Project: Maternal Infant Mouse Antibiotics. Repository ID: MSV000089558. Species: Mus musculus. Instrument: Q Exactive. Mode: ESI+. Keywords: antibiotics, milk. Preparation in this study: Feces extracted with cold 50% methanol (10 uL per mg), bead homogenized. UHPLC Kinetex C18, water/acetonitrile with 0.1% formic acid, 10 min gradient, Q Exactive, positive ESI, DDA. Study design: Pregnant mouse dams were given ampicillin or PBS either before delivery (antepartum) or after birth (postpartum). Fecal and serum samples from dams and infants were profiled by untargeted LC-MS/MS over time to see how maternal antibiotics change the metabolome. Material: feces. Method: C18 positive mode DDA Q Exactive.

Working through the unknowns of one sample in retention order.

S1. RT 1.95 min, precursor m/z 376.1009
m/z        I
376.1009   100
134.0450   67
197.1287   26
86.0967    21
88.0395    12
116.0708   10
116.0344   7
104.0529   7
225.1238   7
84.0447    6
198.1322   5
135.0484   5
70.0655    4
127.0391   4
Ion C16H19NNaO8+, likely [M+Na]+ of C16H19NO8; structure open. This ion alone may not settle the call. Estimated probability 0.86.
Peaks:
m/z 70.0655 C4H8N+
m/z 84.0447 C4H6NO+
m/z 86.0967 C5H12N+
m/z 88.0395 C3H6NO2+
m/z 116.0344 C4H6NO3+
m/z 116.0708 C5H10NO2+
m/z 127.0391 C6H7O3+
m/z 134.0450 C4H8NO4+
m/z 376.1009 precursor

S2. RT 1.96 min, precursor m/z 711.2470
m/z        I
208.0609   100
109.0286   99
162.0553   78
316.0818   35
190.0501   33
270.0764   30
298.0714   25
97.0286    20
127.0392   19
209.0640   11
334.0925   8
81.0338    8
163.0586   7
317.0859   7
Ion C28H43N2O19+, likely [M+NH4]+ of C28H39NO19; structure open. Estimated probability 0.81.
Peaks:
m/z 81.0338 C5H5O+
m/z 97.0286 C5H5O2+
m/z 109.0286 C6H5O2+
m/z 127.0392 C6H7O3+
m/z 162.0553 C9H8NO2+
m/z 190.0501 C10H8NO3+
m/z 208.0609 C10H10NO4+
m/z 270.0764 C15H12NO4+
m/z 298.0714 C16H12NO5+
m/z 316.0818 C16H14NO6+
m/z 334.0925 C16H16NO7+

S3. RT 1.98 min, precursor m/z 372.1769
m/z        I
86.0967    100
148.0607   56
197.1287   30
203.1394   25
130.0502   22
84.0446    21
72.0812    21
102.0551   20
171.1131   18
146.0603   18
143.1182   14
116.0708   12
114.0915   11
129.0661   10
Ion C16H26N3O7+, likely [M+H]+ of C16H25N3O7; structure open. Estimated probability 0.76.
Peaks:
m/z 72.0812 C4H10N+
m/z 84.0446 C4H6NO+
m/z 86.0967 C5H12N+
m/z 102.0551 C4H8NO2+
m/z 114.0915 C6H12NO+
m/z 116.0708 C5H10NO2+
m/z 129.0661 C5H9N2O2+
m/z 130.0502 C5H8NO3+
m/z 143.1182 C7H15N2O+
m/z 146.0603 C9H8NO+
m/z 148.0607 C5H10NO4+
m/z 171.1131 C8H15N2O2+
m/z 197.1287 C10H17N2O2+ (loss of C6H9NO5)
m/z 203.1394 C9H19N2O3+ (loss of C7H7NO4)

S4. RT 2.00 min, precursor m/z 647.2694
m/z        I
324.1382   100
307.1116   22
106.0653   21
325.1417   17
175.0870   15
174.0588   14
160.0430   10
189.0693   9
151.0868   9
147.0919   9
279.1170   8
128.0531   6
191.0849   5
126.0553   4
Ion formula probably C30H43N6O6S2+. This scan alone may not settle the call. Estimated probability 0.75.
Peaks:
m/z 106.0653 C7H8N+
m/z 126.0553 C6H8NO2+
m/z 128.0531 C6H10NS+
m/z 147.0919 C9H11N2+
m/z 151.0868 C8H11N2O+
m/z 160.0430 C6H10NO2S+
m/z 174.0588 C7H12NO2S+
m/z 175.0870 C10H11N2O+

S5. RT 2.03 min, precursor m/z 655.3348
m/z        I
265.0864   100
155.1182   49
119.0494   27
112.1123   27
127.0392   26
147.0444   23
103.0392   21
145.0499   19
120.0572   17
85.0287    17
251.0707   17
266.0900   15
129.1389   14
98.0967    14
Ion formula probably C34H47N4O9+. This scan alone may not settle the call. Estimated probability 0.76.
Peaks:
m/z 85.0287 C4H5O2+
m/z 98.0967 C6H12N+
m/z 103.0392 C4H7O3+
m/z 112.1123 C7H14N+
m/z 119.0494 C8H7O+
m/z 120.0572 C8H8O+•
m/z 127.0392 C6H7O3+
m/z 129.1389 C7H17N2+
m/z 145.0499 C6H9O4+
m/z 147.0444 C9H7O2+
m/z 155.1182 C8H15N2O+
m/z 251.0707 C16H11O3+
m/z 265.0864 C17H13O3+

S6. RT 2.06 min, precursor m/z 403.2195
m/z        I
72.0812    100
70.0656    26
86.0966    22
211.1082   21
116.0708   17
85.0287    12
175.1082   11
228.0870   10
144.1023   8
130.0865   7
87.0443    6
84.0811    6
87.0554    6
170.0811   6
Tentative formulas, best first: C17H31N4O7+ (100% of fragment height). If right, neutral C17H30N4O7, [M+H]+. Assuming C17H31N4O7+: peaks explained: 228.0870 C10H14NO5+, 211.1082 C10H15N2O3+, 175.1082 C7H15N2O3+, 170.0811 C8H12NO3+, 144.1023 C7H14NO2+, 130.0865 C6H12NO2+, 116.0708 C5H10NO2+, 87.0554 C3H7N2O+, 87.0443 C4H7O2+, 86.0966 C5H12N+, 85.0287 C4H5O2+, 84.0811 C5H10N+, 72.0812 C4H10N+, 70.0656 C4H8N+.

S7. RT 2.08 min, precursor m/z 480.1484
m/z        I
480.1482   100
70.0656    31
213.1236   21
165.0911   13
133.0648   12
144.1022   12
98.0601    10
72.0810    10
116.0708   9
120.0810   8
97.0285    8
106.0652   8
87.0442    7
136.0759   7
Low-mass fragments fit 144.1022 C7H14NO2+, 136.0759 C8H10NO+, 120.0810 C8H10N+, 116.0708 C5H10NO2+, 106.0652 C7H8N+, 98.0601 C5H8NO+, 97.0285 C5H5O2+, 87.0442 C4H7O2+, 72.0810 C4H10N+, 70.0656 C4H8N+. Often a marker: 136.0759 (tyrosine immonium), 120.0810 (phenylalanine immonium), 70.0656 (proline immonium); isomers are possible.

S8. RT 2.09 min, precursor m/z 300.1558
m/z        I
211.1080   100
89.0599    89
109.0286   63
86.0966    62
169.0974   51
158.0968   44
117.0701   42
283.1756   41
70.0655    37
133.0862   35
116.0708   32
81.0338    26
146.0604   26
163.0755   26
Ion C13H22N3O5+, likely [M+H]+ of C13H21N3O5; structure open. Likely class: Carboxylic acids and derivatives. This scan alone may not settle the call. Estimated probability 0.78.
Peaks:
m/z 70.0655 C4H8N+
m/z 81.0338 C5H5O+
m/z 86.0966 C5H12N+
m/z 89.0599 C4H9O2+
m/z 109.0286 C6H5O2+ (loss of C7H17N3O3)
m/z 116.0708 C5H10NO2+ (loss of C8H12N2O3)
m/z 117.0701 C9H9+ (loss of C4H13N3O5)
m/z 133.0862 C6H13O3+ (loss of C7H9N3O2)
m/z 146.0604 C9H8NO+ (loss of C4H14N2O4)
m/z 158.0968 C11H12N+ (loss of C2H10N2O5)
m/z 163.0755 C10H11O2+ (loss of C3H11N3O3)
m/z 169.0974 C8H13N2O2+ (loss of C5H9NO3)
m/z 211.1080 C10H15N2O3+ (loss of C3H7NO2)

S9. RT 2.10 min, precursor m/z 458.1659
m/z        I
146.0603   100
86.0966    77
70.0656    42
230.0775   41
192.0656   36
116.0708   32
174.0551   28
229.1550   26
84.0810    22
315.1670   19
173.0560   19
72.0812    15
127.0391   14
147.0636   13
Low-mass fragments fit 173.0560 C6H9N2O4+, 127.0391 C6H7O3+, 116.0708 C5H10NO2+, 86.0966 C5H12N+, 84.0810 C5H10N+, 72.0812 C4H10N+, 70.0656 C4H8N+. Often a marker: 86.0966 (leucine or isoleucine immonium), 84.0810 (lysine or pipecolate immonium), 70.0656 (proline immonium); isomers are possible.

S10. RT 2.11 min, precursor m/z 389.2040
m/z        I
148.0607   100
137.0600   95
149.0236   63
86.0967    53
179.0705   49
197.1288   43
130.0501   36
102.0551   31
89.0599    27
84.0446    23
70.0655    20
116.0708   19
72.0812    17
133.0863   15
Ion formula probably C16H29N4O7+. Estimated probability 0.57.
Structure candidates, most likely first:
Gln-Ile-Glu, CCC(C)C(NC(=O)C(N)CCC(N)=O)C(=O)NC(CCC(=O)O)C(=O)O as [M+H]+: 0.06
Gln-Leu-Glu, CC(C)CC(NC(=O)C(N)CCC(N)=O)C(=O)NC(CCC(=O)O)C(=O)O as [M+H]+: 0.06
CCC(C)C(NC(=O)C1CCC(=O)N1)C(=O)NC(CCC(=O)O)C(=O)O as [M+NH4]+ (in silico): 0.04
something else: 0.84
Peaks:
m/z 70.0655 C4H8N+
m/z 72.0812 C4H10N+
m/z 84.0446 C4H6NO+
m/z 86.0967 C5H12N+
m/z 89.0599 C4H9O2+
m/z 102.0551 C4H8NO2+
m/z 116.0708 C5H10NO2+
m/z 130.0501 C5H8NO3+
m/z 133.0863 C6H13O3+
m/z 137.0600 C8H9O2+
m/z 148.0607 C5H10NO4+
m/z 149.0236 C8H5O3+
m/z 179.0705 C10H11O3+
m/z 197.1288 C10H17N2O2+ (loss of C6H12N2O5)

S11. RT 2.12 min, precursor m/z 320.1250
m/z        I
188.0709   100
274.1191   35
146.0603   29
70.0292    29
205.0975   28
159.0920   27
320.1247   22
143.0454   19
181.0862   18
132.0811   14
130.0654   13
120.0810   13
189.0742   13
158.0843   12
[M+H]+ of C15H17N3O5; a weak lead is NC(CC(=O)NC(Cc1c[nH]c2ccccc12)C(=O)O)C(=O)O or something close to it. Likely class: Carboxylic acids and derivatives. Estimated probability 0.52.
Structure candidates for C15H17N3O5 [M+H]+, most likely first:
NC(CC(=O)NC(Cc1c[nH]c2ccccc12)C(=O)O)C(=O)O: 0.40
aspartyltryptophan, NC(CC(=O)O)C(=O)NC(Cc1c[nH]c2ccccc12)C(=O)O: 0.21
something else: 0.39
Peaks:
m/z 70.0292 C3H4NO+
m/z 120.0810 C8H10N+
m/z 130.0654 C9H8N+ (loss of C6H10N2O5)
m/z 132.0811 C9H10N+ (loss of C6H8N2O5)
m/z 143.0454 C5H7N2O3+ (loss of C10H11NO2)
m/z 146.0603 C9H8NO+ (loss of C6H10N2O4)
m/z 158.0843 C10H10N2+•
m/z 159.0920 C10H11N2+ (loss of C5H7NO5)
m/z 181.0862 C10H13O3+ (loss of C5H5N3O2)
m/z 188.0709 C11H10NO2+ (loss of C4H8N2O3)
m/z 205.0975 C11H13N2O2+ (loss of C4H5NO3)
m/z 274.1191 C14H16N3O3+ (loss of CH2O2)
m/z 320.1247 precursor

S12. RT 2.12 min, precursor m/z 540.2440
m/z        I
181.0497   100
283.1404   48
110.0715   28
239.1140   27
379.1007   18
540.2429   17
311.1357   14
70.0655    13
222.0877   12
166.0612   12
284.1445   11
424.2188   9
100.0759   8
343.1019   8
Ion C25H35N5NaO7+, likely [M+Na]+ of C25H35N5O7; structure open. This scan alone may not settle the call. Estimated probability 0.83.
Structure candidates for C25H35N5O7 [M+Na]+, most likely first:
O=C1CCC(C(=O)N2CCCC2C(=O)N2CCCC2C(=O)N2CCCC2C(=O)N2CCCC2C(=O)O)N1 (in silico): 0.14
something else: 0.86
Peaks:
m/z 70.0655 C4H8N+
m/z 100.0759 C5H10NO+
m/z 110.0715 C5H8N3+
m/z 166.0612 C7H8N3O2+
m/z 222.0877 C10H12N3O3+
m/z 239.1140 C10H15N4O3+
m/z 283.1404 C12H19N4O4+
m/z 311.1357 C13H19N4O5+
m/z 343.1019 C14H16N4NaO5+ (loss of C11H19NO2)
m/z 540.2429 precursor

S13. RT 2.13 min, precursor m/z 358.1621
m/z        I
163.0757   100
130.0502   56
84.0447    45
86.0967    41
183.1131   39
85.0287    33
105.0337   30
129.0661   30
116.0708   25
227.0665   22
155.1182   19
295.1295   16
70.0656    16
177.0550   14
Ion formula probably C15H24N3O7+. This scan alone may not settle the call. Estimated probability 0.53.
Peaks:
m/z 70.0656 C4H8N+
m/z 84.0447 C4H6NO+
m/z 85.0287 C4H5O2+
m/z 86.0967 C5H12N+
m/z 105.0337 C7H5O+
m/z 116.0708 C5H10NO2+
m/z 129.0661 C5H9N2O2+
m/z 130.0502 C5H8NO3+
m/z 155.1182 C8H15N2O+
m/z 163.0757 C10H11O2+ (loss of C5H13N3O5)
m/z 177.0550 C10H9O3+ (loss of C5H15N3O4)
m/z 183.1131 C9H15N2O2+ (loss of C6H9NO5)
m/z 227.0665 C9H11N2O5+ (loss of C6H13NO2)
m/z 295.1295 C14H19N2O5+ (loss of CH5NO2)

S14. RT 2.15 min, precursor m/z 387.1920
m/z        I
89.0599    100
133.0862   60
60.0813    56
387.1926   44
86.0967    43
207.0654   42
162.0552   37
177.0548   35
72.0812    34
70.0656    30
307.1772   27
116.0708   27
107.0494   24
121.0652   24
Ion formula probably C21H27N2O5+. Estimated probability 0.86.
Structure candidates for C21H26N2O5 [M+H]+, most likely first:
Olodaterol, COc1ccc(CC(C)(C)NCC(O)c2cc(O)cc3c2OCC(=O)N3)cc1: 0.19
something else: 0.81
Peaks:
m/z 60.0813 C3H10N+
m/z 70.0656 C4H8N+
m/z 72.0812 C4H10N+
m/z 86.0967 C5H12N+
m/z 107.0494 C7H7O+
m/z 116.0708 C5H10NO2+
m/z 121.0652 C8H9O+
m/z 162.0552 C9H8NO2+
m/z 177.0548 C10H9O3+
m/z 207.0654 C11H11O4+ (loss of C10H16N2O)
m/z 387.1926 precursor

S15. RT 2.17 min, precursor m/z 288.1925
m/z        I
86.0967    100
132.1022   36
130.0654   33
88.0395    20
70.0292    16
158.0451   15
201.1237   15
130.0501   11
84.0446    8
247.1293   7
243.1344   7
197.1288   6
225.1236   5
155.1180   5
Ion C13H26N3O4+, likely [M+H]+ of C13H25N3O4; structure open. This scan alone may not settle the call. Estimated probability 0.75.
Peaks:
m/z 70.0292 C3H4NO+
m/z 84.0446 C4H6NO+
m/z 86.0967 C5H12N+
m/z 88.0395 C3H6NO2+
m/z 130.0501 C5H8NO3+ (loss of C8H18N2O)
m/z 130.0654 C9H8N+ (loss of C4H18N2O4)
m/z 132.1022 C6H14NO2+ (loss of C7H12N2O2)
m/z 155.1180 C8H15N2O+ (loss of C5H11NO3)
m/z 158.0451 C6H8NO4+ (loss of C7H18N2)
m/z 197.1288 C10H17N2O2+ (loss of C3H9NO2)
m/z 201.1237 C9H17N2O3+ (loss of C4H9NO)
m/z 225.1236 C11H17N2O3+ (loss of C2H9NO)
m/z 243.1344 C11H19N2O4+ (loss of C2H7N)
